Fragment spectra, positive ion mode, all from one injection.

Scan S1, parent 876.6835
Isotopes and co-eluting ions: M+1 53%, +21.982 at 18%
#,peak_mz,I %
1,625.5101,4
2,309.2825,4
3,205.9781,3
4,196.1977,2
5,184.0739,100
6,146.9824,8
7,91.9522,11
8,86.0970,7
Ion C52H95NO7P+, likely [M+H]+ of C52H94NO7P; structure open. This scan alone may not settle the call. Confidence 0.85. Retention 16.0 min. CE 27.5.
Peak formulas, by exact mass: 184.0739 C5H15NO4P+; 86.0970 C5H12N+

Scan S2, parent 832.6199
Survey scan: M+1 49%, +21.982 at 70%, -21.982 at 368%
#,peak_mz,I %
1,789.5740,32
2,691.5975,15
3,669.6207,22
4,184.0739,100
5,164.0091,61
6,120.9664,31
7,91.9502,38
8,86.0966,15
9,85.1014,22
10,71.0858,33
Ion formula probably C49H87NO7P+. This scan alone may not settle the call. Confidence 0.71. Retention 16.2 min. CE 27.5.
Peak formulas, by exact mass: 669.6207 C45H81O3+; 184.0739 C5H15NO4P+; 86.0966 C5H12N+; 85.1014 C6H13+; 71.0858 C5H11+

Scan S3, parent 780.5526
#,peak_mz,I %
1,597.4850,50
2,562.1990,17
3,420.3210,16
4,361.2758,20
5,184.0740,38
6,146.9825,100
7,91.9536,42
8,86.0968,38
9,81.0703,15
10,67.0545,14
Ion formula probably C44H79NO8P+. The spectrum may be mixed. Retention 15.1 min. CE 27.5.

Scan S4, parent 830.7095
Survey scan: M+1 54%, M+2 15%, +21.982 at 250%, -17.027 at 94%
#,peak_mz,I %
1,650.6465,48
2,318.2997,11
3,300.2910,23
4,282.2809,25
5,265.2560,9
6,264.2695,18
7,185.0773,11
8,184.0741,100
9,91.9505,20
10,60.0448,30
Losses from the precursor: C6H12O6 to 650.6465. By mass alone: 60.0448 C2H6NO+. No confident formula. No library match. Retention 16.3 min. CE 27.5.

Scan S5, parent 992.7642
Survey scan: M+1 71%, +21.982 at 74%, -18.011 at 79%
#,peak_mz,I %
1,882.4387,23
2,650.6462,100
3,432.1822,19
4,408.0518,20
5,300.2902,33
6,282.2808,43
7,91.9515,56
Ion C54H106NO14+, likely [M+H]+ of C54H105NO14; structure open. Class: Sphingolipids. This scan alone may not settle the call. Confidence 0.79. Retention 15.8 min. CE 27.5.
Peak formulas, by exact mass: 650.6462 C42H84NO3+; 300.2902 C18H38NO2+; 282.2808 C18H36NO+

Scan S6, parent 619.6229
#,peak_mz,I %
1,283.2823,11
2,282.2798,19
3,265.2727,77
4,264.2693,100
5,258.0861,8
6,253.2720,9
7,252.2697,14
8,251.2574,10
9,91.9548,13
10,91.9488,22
Lipid Cer 41:1;O2 (C41H81NO3, [M+H-H2O]+); chains and positions are not fixed. What was isolated is the M+1 isotope of that ion. Confidence 0.92. The spectrum may be mixed. Retention 16.3 min. CE 27.5.

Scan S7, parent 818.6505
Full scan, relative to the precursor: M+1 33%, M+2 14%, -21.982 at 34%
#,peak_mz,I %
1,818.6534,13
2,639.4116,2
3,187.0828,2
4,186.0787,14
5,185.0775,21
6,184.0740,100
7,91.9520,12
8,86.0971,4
Probably PC 38:1, C46H90NO8P, as [M+H]+. What was isolated is the M+2 isotope of that ion. Confidence 0.89. Retention 14.9 min. CE 27.5.

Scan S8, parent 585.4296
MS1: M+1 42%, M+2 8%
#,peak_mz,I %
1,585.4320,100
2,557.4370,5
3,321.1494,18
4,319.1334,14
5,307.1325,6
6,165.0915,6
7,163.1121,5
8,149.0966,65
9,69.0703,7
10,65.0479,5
By mass alone: 69.0703 C5H9+. Tentative formulas, best first: C40H57O3+ 0.47. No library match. Retention 15.0 min. CE 27.5.

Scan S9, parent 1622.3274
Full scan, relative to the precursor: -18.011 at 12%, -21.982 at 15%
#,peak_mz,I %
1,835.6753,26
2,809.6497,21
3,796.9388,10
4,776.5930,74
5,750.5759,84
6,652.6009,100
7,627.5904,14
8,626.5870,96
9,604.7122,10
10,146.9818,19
Ion formula probably C94H183N4O12P2+. This ion alone may not settle the call. Some main peaks are unassigned, so the spectrum may be mixed. Retention 15.1 min. CE 27.5.

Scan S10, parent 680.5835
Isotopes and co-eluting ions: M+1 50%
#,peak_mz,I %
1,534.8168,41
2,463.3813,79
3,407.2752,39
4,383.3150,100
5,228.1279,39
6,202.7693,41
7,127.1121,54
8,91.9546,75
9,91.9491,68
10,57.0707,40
Ion formula probably C41H78NO6+. This scan alone may not settle the call. Some main peaks are unassigned, so the spectrum may be mixed. Retention 15.3 min. CE 27.5.

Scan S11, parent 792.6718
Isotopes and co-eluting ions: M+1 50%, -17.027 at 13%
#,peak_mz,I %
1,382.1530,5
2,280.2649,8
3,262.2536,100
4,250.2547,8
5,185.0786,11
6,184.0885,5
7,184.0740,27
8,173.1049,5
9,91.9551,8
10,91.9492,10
Probably HexCer 42:2;O2, C48H91NO8, as [M+H-H2O]+. Confidence 0.72. Retention 15.8 min. CE 27.5.
Peak formulas, by exact mass: 280.2649 C18H34NO+; 262.2536 C18H32N+; 250.2547 C17H32N+

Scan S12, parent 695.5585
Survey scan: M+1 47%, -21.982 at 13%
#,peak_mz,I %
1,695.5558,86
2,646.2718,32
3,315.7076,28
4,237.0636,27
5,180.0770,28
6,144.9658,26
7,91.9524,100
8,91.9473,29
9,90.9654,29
Reads as inorganic or metal-containing ion. Confidence 0.65. Retention 15.5 min. CE 27.5.

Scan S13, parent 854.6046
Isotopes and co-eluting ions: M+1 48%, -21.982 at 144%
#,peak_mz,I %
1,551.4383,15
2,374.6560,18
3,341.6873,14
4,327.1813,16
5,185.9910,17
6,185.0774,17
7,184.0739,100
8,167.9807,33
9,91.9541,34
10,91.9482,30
Ion formula probably C46H90KNO8P+. This ion alone may not settle the call. Retention 16.2 min. CE 27.5.

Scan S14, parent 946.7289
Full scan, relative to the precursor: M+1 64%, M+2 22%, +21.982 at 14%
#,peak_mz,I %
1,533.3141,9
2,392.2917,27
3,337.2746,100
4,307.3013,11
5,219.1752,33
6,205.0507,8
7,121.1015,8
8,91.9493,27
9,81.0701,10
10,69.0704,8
By mass alone: 121.1015 C9H13+, 81.0701 C6H9+, 69.0704 C5H9+. No confident formula. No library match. Retention 15.8 min. CE 27.5.

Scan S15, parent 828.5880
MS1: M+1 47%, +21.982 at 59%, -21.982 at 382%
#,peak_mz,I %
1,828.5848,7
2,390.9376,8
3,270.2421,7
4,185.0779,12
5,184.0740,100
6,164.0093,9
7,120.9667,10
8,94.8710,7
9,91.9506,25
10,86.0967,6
Tentatively the lipid PC 36:0 (C44H88NO8P, [M+K]+). This ion alone may not settle the call. Confidence 0.61. Retention 15.4 min. CE 27.5.
Peak formulas, by exact mass: 828.5848 C44H88KNO8P+ precursor; 270.2421 C16H32NO2+; 86.0967 C5H12N+

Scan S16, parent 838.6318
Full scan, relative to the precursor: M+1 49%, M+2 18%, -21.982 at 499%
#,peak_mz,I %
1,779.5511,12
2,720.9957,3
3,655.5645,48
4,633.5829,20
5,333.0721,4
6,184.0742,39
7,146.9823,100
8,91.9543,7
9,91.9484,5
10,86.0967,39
Probably PC 38:1, C46H90NO8P, as [M+Na]+. This ion alone may not settle the call. Confidence 0.85. Retention 15.3 min. CE 27.5.
Peak formulas, by exact mass: 146.9823 C2H5NaO4P+; 86.0967 C5H12N+

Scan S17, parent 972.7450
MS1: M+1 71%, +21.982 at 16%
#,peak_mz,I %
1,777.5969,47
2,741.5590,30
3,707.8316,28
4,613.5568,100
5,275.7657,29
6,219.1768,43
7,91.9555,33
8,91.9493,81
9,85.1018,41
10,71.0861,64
By mass alone: 85.1018 C6H13+, 71.0861 C5H11+. No confident formula. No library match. Retention 15.9 min. CE 27.5.

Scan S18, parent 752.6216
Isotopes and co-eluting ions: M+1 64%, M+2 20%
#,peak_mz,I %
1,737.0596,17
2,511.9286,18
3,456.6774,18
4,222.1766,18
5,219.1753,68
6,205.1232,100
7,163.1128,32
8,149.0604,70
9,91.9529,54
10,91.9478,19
Ion formula probably C48H82NO5+. This scan alone may not settle the call. Confidence 0.75. Retention 15.8 min. CE 27.5.
Peak formulas, by exact mass: 219.1753 C15H23O+; 205.1232 C13H17O2+; 163.1128 C11H15O+; 149.0604 C9H9O2+

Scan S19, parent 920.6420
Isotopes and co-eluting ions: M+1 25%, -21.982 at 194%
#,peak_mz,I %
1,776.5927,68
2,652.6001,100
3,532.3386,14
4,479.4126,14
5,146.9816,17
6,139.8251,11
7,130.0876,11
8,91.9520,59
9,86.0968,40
By mass alone: 130.0876 C6H12NO2+, 86.0968 C5H12N+. Possible markers: 86.0968 (leucine or isoleucine immonium). No confident formula. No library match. Retention 14.9 min. CE 27.5.

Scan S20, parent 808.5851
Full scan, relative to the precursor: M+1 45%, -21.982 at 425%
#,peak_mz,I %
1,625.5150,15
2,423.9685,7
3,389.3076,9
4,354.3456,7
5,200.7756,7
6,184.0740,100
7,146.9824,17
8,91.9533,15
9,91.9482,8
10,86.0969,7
Ion C46H83NO8P+, likely [M+H]+ of C46H82NO8P; structure open. Class: Glycerophospholipids. This scan alone may not settle the call. Confidence 0.79. Retention 16.2 min. CE 27.5.
Peak formulas, by exact mass: 389.3076 C25H41O3+; 184.0740 C5H15NO4P+; 86.0969 C5H12N+

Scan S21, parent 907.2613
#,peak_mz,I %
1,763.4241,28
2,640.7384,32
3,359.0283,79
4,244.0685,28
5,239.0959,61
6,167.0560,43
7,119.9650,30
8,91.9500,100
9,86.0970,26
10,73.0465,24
Reads as siloxane background ion. This scan alone may not settle the call. Confidence 0.93. Retention 15.6 min. CE 27.5.

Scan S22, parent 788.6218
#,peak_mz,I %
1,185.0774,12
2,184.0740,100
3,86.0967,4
Ion C44H87NO8P+, likely [M+H]+ of C44H86NO8P; structure open. Class: Glycerophospholipids. Confidence 0.85. The spectrum may be mixed. Retention 15.3 min. CE 27.5.
Peak formulas, by exact mass: 184.0740 C5H15NO4P+

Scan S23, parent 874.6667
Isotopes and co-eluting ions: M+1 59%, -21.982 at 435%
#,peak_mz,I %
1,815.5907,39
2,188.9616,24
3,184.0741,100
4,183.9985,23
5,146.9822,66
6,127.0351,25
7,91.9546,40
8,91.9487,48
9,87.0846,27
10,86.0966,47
Probably PC O-44:7, C52H92NO7P, as [M+H]+. Some main peaks are unassigned, so the spectrum may be mixed. Retention 16.1 min. CE 27.5.

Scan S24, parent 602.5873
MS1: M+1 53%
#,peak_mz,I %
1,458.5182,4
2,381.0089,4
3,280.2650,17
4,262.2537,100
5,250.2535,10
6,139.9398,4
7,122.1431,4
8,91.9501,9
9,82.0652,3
Tentatively the lipid Cer 40:2;O2 (C40H77NO3, [M+H-H2O]+). Confidence 0.65. Retention 15.5 min. CE 27.5.
Peak formulas, by exact mass: 280.2650 C18H34NO+; 262.2537 C18H32N+; 250.2535 C17H32N+

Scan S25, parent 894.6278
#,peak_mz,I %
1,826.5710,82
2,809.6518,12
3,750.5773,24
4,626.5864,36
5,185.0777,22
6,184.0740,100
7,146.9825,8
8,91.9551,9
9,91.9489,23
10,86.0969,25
Losses from the precursor: C5H8 to 826.5710. By mass alone: 86.0969 C5H12N+. No confident formula. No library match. The spectrum may be mixed. Retention 15.2 min. CE 27.5.

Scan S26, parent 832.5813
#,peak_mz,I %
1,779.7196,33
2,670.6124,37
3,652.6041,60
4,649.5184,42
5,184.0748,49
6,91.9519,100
Ion formula probably C48H83NO8P+. Class: Glycerophospholipids. This scan alone may not settle the call. Confidence 0.86. The spectrum may be mixed. Retention 15.2 min. CE 27.5.
Peak formulas, by exact mass: 652.6041 C44H78NO2+

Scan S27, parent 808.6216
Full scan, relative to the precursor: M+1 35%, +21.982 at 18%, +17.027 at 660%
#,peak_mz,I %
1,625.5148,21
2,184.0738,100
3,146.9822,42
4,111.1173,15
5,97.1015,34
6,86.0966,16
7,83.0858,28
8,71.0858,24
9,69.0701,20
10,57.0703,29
Ion formula probably C47H87NO7P+. The call may need more than this one scan. Confidence 0.66. Retention 15.0 min. CE 27.5.
Peak formulas, by exact mass: 625.5148 C34H74O7P+; 184.0738 C5H15NO4P+; 111.1173 C8H15+; 97.1015 C7H13+; 86.0966 C5H12N+; 83.0858 C6H11+; 71.0858 C5H11+; 69.0701 C5H9+; 57.0703 C4H9+

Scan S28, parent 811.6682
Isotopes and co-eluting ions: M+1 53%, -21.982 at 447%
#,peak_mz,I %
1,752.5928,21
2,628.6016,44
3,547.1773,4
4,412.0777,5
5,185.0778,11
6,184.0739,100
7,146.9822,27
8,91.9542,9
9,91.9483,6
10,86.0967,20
Ion formula probably C45H93N2NaO6P+. This ion alone may not settle the call. Confidence 0.79. Retention 15.7 min. CE 27.5.
Peak formulas, by exact mass: 752.5928 C42H84NNaO6P+ (loss of C3H9N); 146.9822 C2H5NaO4P+; 86.0967 C5H12N+

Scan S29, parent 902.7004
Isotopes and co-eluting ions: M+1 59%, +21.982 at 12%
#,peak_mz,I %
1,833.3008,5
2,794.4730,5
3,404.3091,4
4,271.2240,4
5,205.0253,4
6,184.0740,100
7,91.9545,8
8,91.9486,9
Probably PC O-46:7, C54H96NO7P, as [M+H]+. Confidence 0.84. Retention 15.6 min. CE 27.5.
Peak formulas, by exact mass: 184.0740 C5H15NO4P+

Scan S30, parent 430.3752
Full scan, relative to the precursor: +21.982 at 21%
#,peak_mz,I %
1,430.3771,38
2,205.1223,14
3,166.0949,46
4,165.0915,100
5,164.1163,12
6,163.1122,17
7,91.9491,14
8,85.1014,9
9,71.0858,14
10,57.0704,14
Ion formula probably C29H49O2+. What was isolated is the M+1 isotope of that ion. Confidence 0.69. Retention 15.0 min. CE 27.5.

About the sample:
Source: Mus musculus
Mass spectrometer: Thermo Q Exactive Orbitrap
Medium: high-fat diet
Treatment: vehicle
Material: blood plasma
Run details: sample source: Plasma; chromatography: Reversed phase; Thermo Acclaim C30 (150 x 2.1mm,3um)
Dataset: Diet modulates the protective effects of dimethyl fumarate mediated by the immunometabolic neutrophil receptor HCA2 - Lipidomics
